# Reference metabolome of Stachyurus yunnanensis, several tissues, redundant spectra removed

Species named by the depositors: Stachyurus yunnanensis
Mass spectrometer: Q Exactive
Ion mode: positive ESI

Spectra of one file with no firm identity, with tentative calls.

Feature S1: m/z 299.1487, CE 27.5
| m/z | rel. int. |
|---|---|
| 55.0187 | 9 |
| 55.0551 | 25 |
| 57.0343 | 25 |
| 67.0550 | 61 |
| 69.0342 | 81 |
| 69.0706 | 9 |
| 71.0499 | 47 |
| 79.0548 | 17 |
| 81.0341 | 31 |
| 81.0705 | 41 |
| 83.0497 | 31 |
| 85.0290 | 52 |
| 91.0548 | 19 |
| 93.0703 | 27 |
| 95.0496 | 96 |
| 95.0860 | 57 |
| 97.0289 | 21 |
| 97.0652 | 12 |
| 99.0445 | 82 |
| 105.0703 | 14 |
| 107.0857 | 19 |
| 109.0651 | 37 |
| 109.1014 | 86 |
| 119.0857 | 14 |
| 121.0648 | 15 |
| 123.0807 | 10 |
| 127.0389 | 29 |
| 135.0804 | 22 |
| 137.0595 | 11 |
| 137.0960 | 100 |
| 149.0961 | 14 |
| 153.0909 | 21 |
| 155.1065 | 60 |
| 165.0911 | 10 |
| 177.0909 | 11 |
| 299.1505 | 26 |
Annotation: Losses from the precursor: C6H10O4 to 153.0909, C6H10O5 to 137.0960, C6H12O6 to 119.0857. Ranked ion formulas (unconfirmed): C15H23O6+ (score 0.73, explains 87%). If right, neutral C15H22O6, [M+H]+. Under C15H23O6+: fragments: 137.0960 C9H13O+, 109.1014 C8H13+, 99.0445 C5H7O2+, 95.0496 C6H7O+, 69.0342 C4H5O+, 67.0550 C5H7+. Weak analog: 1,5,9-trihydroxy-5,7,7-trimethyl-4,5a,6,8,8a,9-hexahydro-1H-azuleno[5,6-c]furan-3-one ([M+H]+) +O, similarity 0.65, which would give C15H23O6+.

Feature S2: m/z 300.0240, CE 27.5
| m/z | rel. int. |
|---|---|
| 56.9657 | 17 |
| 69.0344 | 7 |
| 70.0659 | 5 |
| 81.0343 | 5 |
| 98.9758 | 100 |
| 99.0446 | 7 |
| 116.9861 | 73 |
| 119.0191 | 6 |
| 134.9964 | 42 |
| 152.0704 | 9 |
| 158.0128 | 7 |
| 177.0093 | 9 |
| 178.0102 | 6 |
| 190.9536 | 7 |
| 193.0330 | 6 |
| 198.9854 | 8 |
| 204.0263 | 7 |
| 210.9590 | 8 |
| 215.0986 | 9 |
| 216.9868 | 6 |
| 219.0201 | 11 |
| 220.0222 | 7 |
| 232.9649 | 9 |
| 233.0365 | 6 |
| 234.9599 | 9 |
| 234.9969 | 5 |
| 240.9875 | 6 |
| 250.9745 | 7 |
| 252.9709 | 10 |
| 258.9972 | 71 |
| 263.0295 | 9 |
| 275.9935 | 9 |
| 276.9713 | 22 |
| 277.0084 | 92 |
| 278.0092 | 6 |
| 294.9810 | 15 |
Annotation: Probably not a sample metabolite as such: calcium adduct ion, CaC6H14NO10+. Estimated probability 0.62.

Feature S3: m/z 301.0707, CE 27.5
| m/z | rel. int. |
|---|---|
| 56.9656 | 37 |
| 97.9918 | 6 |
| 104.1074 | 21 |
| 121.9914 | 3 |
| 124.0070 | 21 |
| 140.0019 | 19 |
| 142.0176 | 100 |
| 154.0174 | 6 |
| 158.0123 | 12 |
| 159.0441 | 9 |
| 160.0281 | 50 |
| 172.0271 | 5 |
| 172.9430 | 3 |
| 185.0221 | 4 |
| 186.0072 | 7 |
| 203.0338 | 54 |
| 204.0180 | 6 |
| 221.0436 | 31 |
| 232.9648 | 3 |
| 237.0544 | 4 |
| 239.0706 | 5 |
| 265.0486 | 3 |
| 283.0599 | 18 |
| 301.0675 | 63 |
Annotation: Losses from the precursor: H2O to 283.0599. Small ions: 104.1074 C5H14NO+. Possible markers: 104.1074 (choline).

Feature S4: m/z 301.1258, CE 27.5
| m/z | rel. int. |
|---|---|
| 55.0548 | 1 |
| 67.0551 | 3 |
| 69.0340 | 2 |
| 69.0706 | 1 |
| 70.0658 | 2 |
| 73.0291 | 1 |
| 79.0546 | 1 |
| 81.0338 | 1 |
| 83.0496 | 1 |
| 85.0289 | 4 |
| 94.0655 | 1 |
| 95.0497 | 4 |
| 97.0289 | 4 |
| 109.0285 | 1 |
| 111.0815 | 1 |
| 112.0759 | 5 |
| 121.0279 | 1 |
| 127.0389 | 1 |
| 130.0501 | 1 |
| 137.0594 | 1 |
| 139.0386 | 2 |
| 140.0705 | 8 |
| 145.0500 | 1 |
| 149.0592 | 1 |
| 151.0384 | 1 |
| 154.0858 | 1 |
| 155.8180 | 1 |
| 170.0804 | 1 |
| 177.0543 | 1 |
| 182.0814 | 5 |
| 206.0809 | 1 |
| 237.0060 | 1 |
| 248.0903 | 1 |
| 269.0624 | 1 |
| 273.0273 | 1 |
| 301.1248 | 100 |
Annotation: Small ions: 140.0705 C7H10NO2+, 112.0759 C6H10NO+, 97.0289 C5H5O2+, 95.0497 C6H7O+, 85.0289 C4H5O2+.

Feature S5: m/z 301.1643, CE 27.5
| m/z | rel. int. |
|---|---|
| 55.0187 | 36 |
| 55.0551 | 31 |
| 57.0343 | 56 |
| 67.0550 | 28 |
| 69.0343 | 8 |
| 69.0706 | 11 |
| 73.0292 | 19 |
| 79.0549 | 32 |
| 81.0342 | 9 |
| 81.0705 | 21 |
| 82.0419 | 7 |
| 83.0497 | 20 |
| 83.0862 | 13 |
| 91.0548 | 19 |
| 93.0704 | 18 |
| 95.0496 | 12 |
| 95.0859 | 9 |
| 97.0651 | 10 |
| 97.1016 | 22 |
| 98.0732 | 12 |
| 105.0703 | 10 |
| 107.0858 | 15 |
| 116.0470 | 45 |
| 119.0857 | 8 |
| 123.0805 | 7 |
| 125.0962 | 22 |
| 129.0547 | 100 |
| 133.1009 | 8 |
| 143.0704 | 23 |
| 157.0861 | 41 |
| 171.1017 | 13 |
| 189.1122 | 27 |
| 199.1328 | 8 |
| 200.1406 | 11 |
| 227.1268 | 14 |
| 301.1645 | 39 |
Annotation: Ion C15H25O6+, likely [M+H]+ of C15H24O6; structure open. Estimated probability 0.83.
Chance of each structure for C15H24O6 [M+H]+: bis(oxiran-2-ylmethyl) nonanedioate, O=C(CCCCCCCC(=O)OCC1CO1)OCC1CO1: 0.49 | 2-[[2,3-bis(oxiran-2-ylmethoxy)cyclohexyl]oxymethyl]oxirane, C1CC(OCC2CO2)C(OCC2CO2)C(OCC2CO2)C1: 0.05 | not listed: 0.46

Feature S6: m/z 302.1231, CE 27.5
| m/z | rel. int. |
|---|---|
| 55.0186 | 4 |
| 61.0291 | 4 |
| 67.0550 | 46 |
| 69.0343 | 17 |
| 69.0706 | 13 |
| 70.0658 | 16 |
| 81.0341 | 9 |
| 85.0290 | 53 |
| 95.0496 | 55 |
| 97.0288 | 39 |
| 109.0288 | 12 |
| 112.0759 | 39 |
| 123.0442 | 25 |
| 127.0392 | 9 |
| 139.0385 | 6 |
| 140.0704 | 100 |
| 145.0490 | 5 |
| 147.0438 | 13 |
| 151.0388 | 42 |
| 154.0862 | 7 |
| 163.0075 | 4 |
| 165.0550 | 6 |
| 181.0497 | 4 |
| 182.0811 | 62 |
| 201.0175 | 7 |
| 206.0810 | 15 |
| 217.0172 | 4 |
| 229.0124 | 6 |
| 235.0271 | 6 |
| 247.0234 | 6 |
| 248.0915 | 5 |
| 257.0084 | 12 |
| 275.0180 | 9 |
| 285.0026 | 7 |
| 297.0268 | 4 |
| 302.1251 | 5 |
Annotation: Losses from the precursor: C6H10O5 to 140.0704. Fragments: 182.0811 C9H12NO3+, 151.0388 C8H7O3+, 140.0704 C7H10NO2+, 95.0496 C6H7O+, 85.0290 C4H5O2+, 67.0550 C5H7+. Ion C13H20NO7+, likely [M+H]+ of C13H19NO7; structure open. Estimated probability 0.83.
Chance of each structure for C13H19NO7 [M+H]+: CCC1=C(C)C(=O)N(C2OC(CO)C(O)C(O)C2O)C1=O: 0.39 | not listed: 0.61

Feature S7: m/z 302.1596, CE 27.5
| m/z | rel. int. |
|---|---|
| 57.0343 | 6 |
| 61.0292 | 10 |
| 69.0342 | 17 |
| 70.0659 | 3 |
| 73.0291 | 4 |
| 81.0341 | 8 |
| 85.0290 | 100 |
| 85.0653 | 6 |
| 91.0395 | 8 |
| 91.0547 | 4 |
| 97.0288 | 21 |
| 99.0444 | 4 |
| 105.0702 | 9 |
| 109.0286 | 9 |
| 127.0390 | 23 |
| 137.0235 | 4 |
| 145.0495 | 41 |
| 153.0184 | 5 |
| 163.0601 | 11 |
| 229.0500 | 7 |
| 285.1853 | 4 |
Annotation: [M+NH4]+ of C14H20O6; probably Phenylethyl 2-Glucoside, OCC1OC(OCCc2ccccc2)C(O)C(O)C1O or a near isomer. Class: Organooxygen compounds. Estimated probability 0.89.
Chance of each structure for C14H20O6 [M+NH4]+: Phenylethyl 2-Glucoside, OCC1OC(OCCc2ccccc2)C(O)C(O)C1O: 0.89 | not listed: 0.11

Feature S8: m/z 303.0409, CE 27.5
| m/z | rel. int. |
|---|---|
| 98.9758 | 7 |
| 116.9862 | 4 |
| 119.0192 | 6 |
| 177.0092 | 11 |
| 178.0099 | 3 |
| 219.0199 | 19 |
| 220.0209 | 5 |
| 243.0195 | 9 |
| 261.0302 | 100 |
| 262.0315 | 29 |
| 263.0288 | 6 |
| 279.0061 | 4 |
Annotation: Losses from the precursor: C2H2O to 261.0302. Ranked ion formulas (unconfirmed): C14H8FN2O5+ (score 0.09, explains 51%).
